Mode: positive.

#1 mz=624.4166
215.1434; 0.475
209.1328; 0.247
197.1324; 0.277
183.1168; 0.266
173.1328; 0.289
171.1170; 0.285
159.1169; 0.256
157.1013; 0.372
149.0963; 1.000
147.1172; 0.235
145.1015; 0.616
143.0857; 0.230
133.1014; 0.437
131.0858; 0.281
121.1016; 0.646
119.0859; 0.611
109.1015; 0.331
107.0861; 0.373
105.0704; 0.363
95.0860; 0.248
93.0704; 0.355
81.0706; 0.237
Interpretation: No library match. No confident formula. Small ions: 173.1328 C13H17+, 171.1170 C13H15+, 157.1013 C12H13+, 119.0859 C9H11+, 109.1015 C8H13+, 107.0861 C8H11+, 105.0704 C8H9+, 93.0704 C7H9+. RT 8.6 min.

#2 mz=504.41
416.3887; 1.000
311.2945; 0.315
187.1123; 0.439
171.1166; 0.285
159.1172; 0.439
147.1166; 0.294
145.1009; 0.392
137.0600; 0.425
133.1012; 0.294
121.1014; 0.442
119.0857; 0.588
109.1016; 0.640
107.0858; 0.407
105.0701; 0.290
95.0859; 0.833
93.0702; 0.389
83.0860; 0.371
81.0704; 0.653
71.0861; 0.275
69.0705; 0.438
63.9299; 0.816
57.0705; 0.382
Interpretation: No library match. No confident formula. Small ions: 119.0857 C9H11+, 109.1016 C8H13+, 107.0858 C8H11+, 95.0859 C7H11+, 93.0702 C7H9+, 81.0704 C6H9+, 69.0705 C5H9+, 57.0705 C4H9+. RT 8.6 min.

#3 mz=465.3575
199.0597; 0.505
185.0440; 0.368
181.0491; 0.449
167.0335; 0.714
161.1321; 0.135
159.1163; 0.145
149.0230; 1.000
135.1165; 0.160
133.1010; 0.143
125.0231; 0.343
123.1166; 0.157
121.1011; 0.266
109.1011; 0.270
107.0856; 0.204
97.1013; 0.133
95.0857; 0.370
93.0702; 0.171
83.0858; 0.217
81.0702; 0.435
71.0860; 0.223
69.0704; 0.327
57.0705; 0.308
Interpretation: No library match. No confident formula. Small ions: 109.1011 C8H13+, 107.0856 C8H11+, 95.0857 C7H11+, 83.0858 C6H11+, 81.0702 C6H9+, 71.0860 C5H11+, 69.0704 C5H9+, 57.0705 C4H9+. RT 8.6 min.

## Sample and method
Organism: Euphorbiaceae
Mass spectrometer: Q-Exactive Plus
Preparation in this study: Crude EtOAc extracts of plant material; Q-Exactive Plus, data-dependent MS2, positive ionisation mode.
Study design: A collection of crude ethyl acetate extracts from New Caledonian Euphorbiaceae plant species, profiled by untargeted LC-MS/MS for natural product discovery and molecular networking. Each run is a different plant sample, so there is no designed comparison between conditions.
Run details: method: Q-Exactive Plus, ddMS2, positive mode; extract: ethyl acetate; setting: New Caledonia; material: plant crude extract
Dataset: New Caledonian Euphorbiaceae part1
